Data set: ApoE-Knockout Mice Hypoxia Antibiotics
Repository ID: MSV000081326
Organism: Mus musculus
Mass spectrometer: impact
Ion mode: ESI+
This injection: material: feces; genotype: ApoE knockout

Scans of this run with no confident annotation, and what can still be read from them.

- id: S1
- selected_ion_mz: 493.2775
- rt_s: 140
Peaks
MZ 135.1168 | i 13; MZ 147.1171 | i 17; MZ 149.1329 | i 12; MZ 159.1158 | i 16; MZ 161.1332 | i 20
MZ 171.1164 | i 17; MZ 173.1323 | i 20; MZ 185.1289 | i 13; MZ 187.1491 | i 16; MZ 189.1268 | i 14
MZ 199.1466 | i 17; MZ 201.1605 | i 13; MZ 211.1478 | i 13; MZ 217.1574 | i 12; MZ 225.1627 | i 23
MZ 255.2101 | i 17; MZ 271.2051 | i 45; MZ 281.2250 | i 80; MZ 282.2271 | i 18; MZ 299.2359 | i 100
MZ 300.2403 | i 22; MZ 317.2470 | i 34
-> Best ion formula, uncertain: C27H41O8+. Likely class: Steroids and steroid derivatives.
Fragment ions: 135.1168: C10H15+; 147.1171: C11H15+; 149.1329: C11H17+; 159.1158: C12H15+; 161.1332: C12H17+; 171.1164: C13H15+; 173.1323: C13H17+; 189.1268: C13H17O+; 211.1478: C16H19+; 225.1627: C17H21+; 255.2101: C19H27+; 271.2051: C19H27O+; 299.2359: C21H31O+; 317.2470: C21H33O2+
Possible structures (probability): CC(=O)C1CCC2C3CC=C4CC(OC5OC(C(=O)O)C(O)C(O)C5O)CCC4(C)C3CCC12C as [M+H]+ (in silico) 9%; 17alpha-hydroxypregnanolone glucuronide, CC(=O)C1(O)CCC2C3CCC4CC(OC5OC(C(=O)O)C(O)C(O)C5O)CCC4(C)C3CCC21C as [M+H-H2O]+ 3%; none of these 88%

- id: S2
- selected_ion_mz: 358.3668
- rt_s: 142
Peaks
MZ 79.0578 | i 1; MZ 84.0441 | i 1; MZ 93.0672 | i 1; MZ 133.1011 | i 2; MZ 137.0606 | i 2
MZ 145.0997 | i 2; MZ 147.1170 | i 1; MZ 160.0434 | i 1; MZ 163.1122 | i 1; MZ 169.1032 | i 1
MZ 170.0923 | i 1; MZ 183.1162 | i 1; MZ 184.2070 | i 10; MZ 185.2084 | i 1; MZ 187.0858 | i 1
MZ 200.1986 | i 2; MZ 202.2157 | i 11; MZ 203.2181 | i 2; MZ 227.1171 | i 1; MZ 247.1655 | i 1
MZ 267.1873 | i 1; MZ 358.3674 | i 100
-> Composition C22H48NO2+; not identified further. A better scan would help confirm this.

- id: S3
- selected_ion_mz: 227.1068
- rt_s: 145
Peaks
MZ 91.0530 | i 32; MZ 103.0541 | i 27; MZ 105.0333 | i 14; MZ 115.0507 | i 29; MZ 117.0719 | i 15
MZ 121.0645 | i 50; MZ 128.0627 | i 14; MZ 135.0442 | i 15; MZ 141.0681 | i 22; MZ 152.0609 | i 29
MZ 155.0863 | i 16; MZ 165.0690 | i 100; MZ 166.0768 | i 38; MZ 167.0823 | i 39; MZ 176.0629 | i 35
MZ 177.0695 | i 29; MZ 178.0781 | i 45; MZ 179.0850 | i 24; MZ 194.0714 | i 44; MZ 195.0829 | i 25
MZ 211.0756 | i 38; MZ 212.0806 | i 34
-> Ion C15H15O2+, likely [M+H]+ of C15H14O2; structure open. A better scan would help confirm this.
Fragment ions: 103.0541: C8H7+; 105.0333: C7H5O+; 121.0645: C8H9O+; 128.0627: C10H8+•; 135.0442: C8H7O2+ (C7H8 lost); 152.0609: C12H8+•; 155.0863: C12H11+ (C3H4O2 lost); 165.0690: C13H9+ (C2H6O2 lost); 166.0768: C13H10+•; 177.0695: C14H9+ (CH6O2 lost); 178.0781: C14H10+•; 179.0850: C14H11+ (CH4O2 lost); 211.0756: C14H11O2+ (CH4 lost)
Possible structures for C15H14O2 [M+H]+ (probability): Pinosylvin methyl ether, COc1cc(O)cc(C=Cc2ccccc2)c1 42%; 3-[(E)-2-(4-methoxyphenyl)ethenyl]phenol, COc1ccc(C=Cc2cccc(O)c2)cc1 6%; 2-methoxy-4-[(E)-2-phenylethenyl]phenol, COc1cc(C=Cc2ccccc2)ccc1O 4%; 3-[(E)-2-(3-methoxyphenyl)ethenyl]phenol, COc1cccc(C=Cc2cccc(O)c2)c1 4%; 4-[(E)-2-(3-methoxyphenyl)ethenyl]phenol, COc1cccc(C=Cc2ccc(O)cc2)c1 3%; none of these 41%

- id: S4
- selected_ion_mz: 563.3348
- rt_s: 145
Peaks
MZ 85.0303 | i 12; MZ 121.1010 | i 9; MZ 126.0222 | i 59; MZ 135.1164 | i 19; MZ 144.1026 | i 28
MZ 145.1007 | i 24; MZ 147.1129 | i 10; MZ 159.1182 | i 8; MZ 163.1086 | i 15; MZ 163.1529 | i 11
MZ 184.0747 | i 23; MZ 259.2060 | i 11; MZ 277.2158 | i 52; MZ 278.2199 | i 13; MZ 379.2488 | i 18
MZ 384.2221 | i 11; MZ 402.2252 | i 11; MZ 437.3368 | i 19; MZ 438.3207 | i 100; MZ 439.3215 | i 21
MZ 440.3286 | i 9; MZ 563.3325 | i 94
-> Best ion formula, uncertain: C27H51N2O8S+.
Fragment ions: 121.1010: C9H13+; 126.0222: C2H8NO3S+; 135.1164: C10H15+; 144.1026: C7H14NO2+; 145.1007: C11H13+; 147.1129: C6H15N2O2+; 184.0747: C12H10NO+; 259.2060: C18H27O+; 277.2158: C18H29O2+; 379.2488: C22H35O5+; 402.2252: C20H34O8+•; 437.3368: C25H45N2O4+; 438.3207: C25H44NO5+; 563.3325: C27H51N2O8S+ (precursor)
Possible structures for C27H50N2O8S [M+H]+ (probability): C[N+](C)(C)CC(CC(=O)[O-])OC(=O)CCCCCCCC=CCCCCCCCC(=O)NCCS(=O)(=O)O (in silico) 18%; none of these 82%

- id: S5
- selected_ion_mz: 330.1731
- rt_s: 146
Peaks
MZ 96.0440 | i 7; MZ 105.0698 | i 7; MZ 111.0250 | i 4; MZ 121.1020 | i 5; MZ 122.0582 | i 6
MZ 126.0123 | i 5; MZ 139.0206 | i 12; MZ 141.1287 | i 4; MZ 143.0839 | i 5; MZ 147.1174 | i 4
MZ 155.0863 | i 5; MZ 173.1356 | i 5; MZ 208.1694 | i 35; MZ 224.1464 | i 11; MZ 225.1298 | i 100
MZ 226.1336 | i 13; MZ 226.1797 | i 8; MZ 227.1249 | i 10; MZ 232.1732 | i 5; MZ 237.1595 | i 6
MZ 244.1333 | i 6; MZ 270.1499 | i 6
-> Best ion formula, uncertain: C16H28NO4S+. A better scan would help confirm this.
Fragment ions: 96.0440: C5H6NO+; 105.0698: C8H9+; 121.1020: C9H13+; 139.0206: C7H7OS+; 147.1174: C11H15+; 155.0863: C12H11+; 173.1356: C10H21S+; 208.1694: C13H22NO+; 224.1464: C13H22NS+; 225.1298: C13H21OS+; 226.1797: C13H24NO2+; 232.1732: C12H26NOS+ (C4H2O3 lost); 244.1333: C15H18NO2+ (CH10O2S lost)

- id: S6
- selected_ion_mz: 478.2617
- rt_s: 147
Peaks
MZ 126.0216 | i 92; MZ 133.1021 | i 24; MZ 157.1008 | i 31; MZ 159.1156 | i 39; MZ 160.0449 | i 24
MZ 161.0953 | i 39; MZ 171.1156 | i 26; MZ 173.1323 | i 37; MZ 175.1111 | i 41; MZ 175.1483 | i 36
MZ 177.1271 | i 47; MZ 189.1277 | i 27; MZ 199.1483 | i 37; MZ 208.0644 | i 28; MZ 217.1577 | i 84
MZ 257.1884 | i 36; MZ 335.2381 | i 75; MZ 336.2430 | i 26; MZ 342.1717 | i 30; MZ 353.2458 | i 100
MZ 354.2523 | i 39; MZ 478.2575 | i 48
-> Ion C26H40NO5S+, likely [M+H]+ of C26H39NO5S; structure open. Likely class: Steroids and steroid derivatives.
Fragment ions: 126.0216: C2H8NO3S+; 157.1008: C12H13+; 161.0953: C11H13O+; 173.1323: C13H17+; 175.1111: C12H15O+; 175.1483: C13H19+; 177.1271: C12H17O+; 189.1277: C13H17O+; 199.1483: C15H19+; 208.0644: C7H14NO4S+; 217.1577: C15H21O+; 478.2575: C26H40NO5S+ (precursor)
Possible structures (probability): CC(CCC(=O)NCCS(=O)(=O)O)C1CCC2C3C=CC4=CC(=O)CCC4(C)C3CCC12C as [M+H]+ (in silico) 17%; CC(CCC(=O)NCCS(=O)(=O)O)C1CCC2C3C(O)CC4=CC(=O)CCC4(C)C3CCC12C as [M+H-H2O]+ 6%; none of these 77%

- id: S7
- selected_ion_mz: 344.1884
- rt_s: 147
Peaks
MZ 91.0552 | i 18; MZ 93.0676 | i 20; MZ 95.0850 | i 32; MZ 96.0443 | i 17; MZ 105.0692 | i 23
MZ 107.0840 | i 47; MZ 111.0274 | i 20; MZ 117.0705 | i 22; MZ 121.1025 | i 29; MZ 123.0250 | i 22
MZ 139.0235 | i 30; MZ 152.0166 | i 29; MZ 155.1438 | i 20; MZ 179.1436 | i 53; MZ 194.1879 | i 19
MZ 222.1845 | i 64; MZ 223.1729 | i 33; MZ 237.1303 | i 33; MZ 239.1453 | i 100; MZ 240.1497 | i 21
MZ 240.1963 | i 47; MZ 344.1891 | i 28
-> Best ion formula, uncertain: C17H30NO4S+.
Fragment ions: 95.0850: C7H11+; 96.0443: C5H6NO+; 105.0692: C8H9+; 117.0705: C9H9+; 152.0166: C7H6NOS+; 155.1438: C10H19O+; 179.1436: C12H19O+; 222.1845: C14H24NO+; 237.1303: C14H21OS+; 239.1453: C14H23OS+; 240.1963: C14H26NO2+; 344.1891: C17H30NO4S+ (precursor)

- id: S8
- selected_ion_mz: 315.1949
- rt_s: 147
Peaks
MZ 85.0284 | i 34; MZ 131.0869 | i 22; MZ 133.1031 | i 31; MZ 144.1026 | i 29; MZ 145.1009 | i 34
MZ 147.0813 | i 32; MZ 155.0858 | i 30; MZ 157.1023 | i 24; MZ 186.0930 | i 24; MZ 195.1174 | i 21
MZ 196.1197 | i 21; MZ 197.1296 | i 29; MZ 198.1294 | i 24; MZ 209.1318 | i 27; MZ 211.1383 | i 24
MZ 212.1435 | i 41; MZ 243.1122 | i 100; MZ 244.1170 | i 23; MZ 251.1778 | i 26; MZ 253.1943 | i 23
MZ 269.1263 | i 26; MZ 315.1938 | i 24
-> Best ion formula, uncertain: C20H27O3+. Some main peaks are unassigned, so the spectrum may be mixed.

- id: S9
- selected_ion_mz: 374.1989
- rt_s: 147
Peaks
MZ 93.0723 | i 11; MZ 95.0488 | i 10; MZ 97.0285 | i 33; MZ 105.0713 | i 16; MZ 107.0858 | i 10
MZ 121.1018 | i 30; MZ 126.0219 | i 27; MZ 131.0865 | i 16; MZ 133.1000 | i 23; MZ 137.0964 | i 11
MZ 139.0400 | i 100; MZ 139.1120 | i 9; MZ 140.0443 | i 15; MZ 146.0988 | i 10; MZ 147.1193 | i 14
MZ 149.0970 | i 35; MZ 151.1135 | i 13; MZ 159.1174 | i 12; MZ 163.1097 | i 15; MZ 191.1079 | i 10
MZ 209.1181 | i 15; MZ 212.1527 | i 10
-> Low-mass fragments fit 139.1120 C9H15O+, 137.0964 C9H13O+, 107.0858 C8H11+, 97.0285 C5H5O2+, 95.0488 C6H7O+. Formula: undetermined. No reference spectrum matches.

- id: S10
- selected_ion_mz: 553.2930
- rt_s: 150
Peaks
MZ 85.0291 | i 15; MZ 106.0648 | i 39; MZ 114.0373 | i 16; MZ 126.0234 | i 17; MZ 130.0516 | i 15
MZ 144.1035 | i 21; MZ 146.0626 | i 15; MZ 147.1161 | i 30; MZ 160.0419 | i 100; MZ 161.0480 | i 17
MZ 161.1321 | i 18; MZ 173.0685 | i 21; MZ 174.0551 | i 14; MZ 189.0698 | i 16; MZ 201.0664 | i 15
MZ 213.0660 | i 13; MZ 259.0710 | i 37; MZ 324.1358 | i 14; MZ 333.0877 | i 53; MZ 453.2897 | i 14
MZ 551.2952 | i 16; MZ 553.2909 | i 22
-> Low-mass fragments fit 161.1321 C12H17+, 106.0648 C7H8N+. Formula: undetermined. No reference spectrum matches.

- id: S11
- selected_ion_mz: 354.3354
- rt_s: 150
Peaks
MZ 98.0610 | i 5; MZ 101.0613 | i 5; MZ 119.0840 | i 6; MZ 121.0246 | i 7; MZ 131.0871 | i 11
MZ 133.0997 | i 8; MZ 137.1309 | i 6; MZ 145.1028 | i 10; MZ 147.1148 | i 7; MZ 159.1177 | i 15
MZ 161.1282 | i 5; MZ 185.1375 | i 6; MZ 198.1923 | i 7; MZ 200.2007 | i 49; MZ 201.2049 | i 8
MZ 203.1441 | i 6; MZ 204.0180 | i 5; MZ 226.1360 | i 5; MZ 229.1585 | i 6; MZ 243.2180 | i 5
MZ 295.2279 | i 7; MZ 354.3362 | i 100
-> Best ion formula, uncertain: C22H44NO2+.

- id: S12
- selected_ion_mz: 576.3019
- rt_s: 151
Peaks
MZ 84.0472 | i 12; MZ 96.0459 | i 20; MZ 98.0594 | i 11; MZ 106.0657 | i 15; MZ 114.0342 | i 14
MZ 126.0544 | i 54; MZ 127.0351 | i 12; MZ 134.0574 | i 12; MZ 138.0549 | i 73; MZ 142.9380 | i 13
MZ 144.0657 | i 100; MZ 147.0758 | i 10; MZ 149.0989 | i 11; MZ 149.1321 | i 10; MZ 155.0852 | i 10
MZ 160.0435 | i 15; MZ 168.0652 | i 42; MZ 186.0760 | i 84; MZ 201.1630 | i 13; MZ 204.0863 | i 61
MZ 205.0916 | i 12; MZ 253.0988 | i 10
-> Best ion formula, uncertain: C27H46NO12+. A better scan would help confirm this.
Fragment ions: 98.0594: C5H8NO+; 106.0657: C7H8N+; 126.0544: C6H8NO2+; 138.0549: C7H8NO2+; 144.0657: C6H10NO3+; 149.1321: C11H17+; 155.0852: C12H11+; 168.0652: C8H10NO3+; 186.0760: C8H12NO4+; 201.1630: C15H21+; 204.0863: C8H14NO5+

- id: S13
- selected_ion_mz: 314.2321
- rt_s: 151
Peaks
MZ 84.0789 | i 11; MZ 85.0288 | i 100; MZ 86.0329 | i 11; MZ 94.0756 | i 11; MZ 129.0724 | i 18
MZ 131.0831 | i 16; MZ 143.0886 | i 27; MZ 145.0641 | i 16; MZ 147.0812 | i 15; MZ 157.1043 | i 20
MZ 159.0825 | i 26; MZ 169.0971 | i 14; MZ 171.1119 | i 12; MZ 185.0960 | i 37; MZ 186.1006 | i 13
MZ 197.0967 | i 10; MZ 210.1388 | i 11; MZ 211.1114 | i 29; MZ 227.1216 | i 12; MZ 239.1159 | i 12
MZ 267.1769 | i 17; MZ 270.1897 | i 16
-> Best ion formula, uncertain: C17H32NO4+. Some main peaks are unassigned, so the spectrum may be mixed.

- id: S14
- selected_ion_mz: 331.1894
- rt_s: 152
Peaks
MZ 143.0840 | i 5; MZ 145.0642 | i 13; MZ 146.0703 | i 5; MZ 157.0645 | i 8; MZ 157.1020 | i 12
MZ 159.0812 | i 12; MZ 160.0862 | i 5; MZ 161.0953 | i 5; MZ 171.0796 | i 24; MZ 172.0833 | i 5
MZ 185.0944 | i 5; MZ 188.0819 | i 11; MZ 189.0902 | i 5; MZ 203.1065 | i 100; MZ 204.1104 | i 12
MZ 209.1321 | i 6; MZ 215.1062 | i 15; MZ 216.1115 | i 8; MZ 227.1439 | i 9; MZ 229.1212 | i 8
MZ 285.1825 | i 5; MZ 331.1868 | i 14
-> Tentatively 15-Hydroxy-7-oxodehydroabietic acid, CC(C)(O)c1ccc2c(c1)C(=O)CC1C(C)(C(=O)O)CCCC21C (C20H26O4, [M+H]+). Likely class: Prenol lipids.
Fragment ions: 145.0642: C10H9O+; 157.0645: C11H9O+; 157.1020: C12H13+; 159.0812: C11H11O+; 161.0953: C11H13O+; 171.0796: C12H11O+; 189.0902: C12H13O2+; 203.1065: C13H15O2+; 209.1321: C16H17+; 215.1062: C14H15O2+; 229.1212: C15H17O2+; 331.1868: C20H27O4+ (precursor)
Possible structures for C20H26O4 [M+H]+ (probability): 15-Hydroxy-7-oxodehydroabietic acid, CC(C)(O)c1ccc2c(c1)C(=O)CC1C(C)(C(=O)O)CCCC21C 58%; none of these 42%

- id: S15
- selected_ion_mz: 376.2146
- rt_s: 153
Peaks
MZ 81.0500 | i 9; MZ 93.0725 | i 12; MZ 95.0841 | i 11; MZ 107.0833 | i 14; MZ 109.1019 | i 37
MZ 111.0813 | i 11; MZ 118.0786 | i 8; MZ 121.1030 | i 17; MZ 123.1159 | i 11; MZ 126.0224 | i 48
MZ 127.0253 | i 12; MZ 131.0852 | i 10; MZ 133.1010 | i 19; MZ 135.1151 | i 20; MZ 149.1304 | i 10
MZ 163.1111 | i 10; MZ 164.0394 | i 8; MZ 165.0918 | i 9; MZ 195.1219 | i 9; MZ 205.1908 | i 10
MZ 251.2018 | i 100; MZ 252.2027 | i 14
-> Best ion formula, uncertain: C18H34NO5S+.
